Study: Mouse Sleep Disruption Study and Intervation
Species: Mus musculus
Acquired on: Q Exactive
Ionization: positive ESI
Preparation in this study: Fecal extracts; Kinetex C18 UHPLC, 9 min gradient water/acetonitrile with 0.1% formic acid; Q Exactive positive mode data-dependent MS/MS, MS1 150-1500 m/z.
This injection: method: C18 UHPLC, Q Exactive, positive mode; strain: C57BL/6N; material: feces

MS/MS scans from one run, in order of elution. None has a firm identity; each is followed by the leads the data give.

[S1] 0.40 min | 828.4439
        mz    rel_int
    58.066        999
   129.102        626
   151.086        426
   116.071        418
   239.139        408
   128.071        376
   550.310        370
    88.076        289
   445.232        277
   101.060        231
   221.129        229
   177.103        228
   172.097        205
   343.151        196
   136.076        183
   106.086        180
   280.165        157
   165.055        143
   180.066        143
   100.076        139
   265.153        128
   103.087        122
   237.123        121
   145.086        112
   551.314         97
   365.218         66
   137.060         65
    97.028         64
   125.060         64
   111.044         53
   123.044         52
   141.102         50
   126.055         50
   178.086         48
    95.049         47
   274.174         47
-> Best ion formula, uncertain: C48H58N7O6+.
Peaks: 365.218: C18H29N4O4+ | 280.165: C14H22N3O3+ | 265.153: C14H21N2O3+ | 239.139: C12H19N2O3+ | 237.123: C12H17N2O3+ | 221.129: C12H17N2O2+ | 180.066: C9H10NO3+ | 178.086: C10H12NO2+ | 177.103: C10H13N2O+ | 172.097: C8H14NO3+ | 165.055: C9H9O3+ | 151.086: C8H11N2O+ | 145.086: C7H13O3+ | 141.102: C7H13N2O+ | 137.060: C8H9O2+ | 136.076: C8H10NO+ | 129.102: C6H13N2O+ | 128.071: C6H10NO2+ | 126.055: C6H8NO2+ | 125.060: C7H9O2+ | 123.044: C7H7O2+ | 116.071: C5H10NO2+ | 111.044: C6H7O2+ | 106.086: C4H12NO2+ | 103.087: C4H11N2O+ | 101.060: C5H9O2+ | 100.076: C5H10NO+ | 97.028: C5H5O2+ | 95.049: C6H7O+ | 88.076: C4H10NO+ | 58.066: C3H8N+

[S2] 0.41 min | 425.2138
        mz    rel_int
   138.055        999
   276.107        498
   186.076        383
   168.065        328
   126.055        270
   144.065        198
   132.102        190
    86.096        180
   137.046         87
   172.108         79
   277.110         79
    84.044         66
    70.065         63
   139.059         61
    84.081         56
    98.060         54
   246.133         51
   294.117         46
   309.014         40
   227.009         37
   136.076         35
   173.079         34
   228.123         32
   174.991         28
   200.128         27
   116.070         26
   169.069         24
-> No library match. No formula scored well. Low-mass fragments fit 144.065 C6H10NO3+, 86.096 C5H12N+, 84.081 C5H10N+, 84.044 C4H6NO+, 70.065 C4H8N+.

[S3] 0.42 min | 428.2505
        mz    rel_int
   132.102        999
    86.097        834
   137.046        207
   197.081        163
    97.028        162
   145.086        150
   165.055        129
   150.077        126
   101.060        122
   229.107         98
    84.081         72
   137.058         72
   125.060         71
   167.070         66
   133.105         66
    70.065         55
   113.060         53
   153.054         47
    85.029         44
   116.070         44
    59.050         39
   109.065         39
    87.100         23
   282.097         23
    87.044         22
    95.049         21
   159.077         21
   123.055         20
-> Best ion formula, uncertain: C19H34N5O6+. The call may need more than this one scan.
Peaks: 167.070: C9H11O3+ | 165.055: C9H9O3+ | 153.054: C8H9O3+ | 145.086: C7H13O3+ | 137.046: C5H5N4O+ | 132.102: C6H14NO2+ | 125.060: C7H9O2+ | 116.070: C5H10NO2+ | 113.060: C6H9O2+ | 101.060: C5H9O2+ | 97.028: C5H5O2+ | 86.097: C5H12N+ | 85.029: C4H5O2+ | 84.081: C5H10N+ | 70.065: C4H8N+
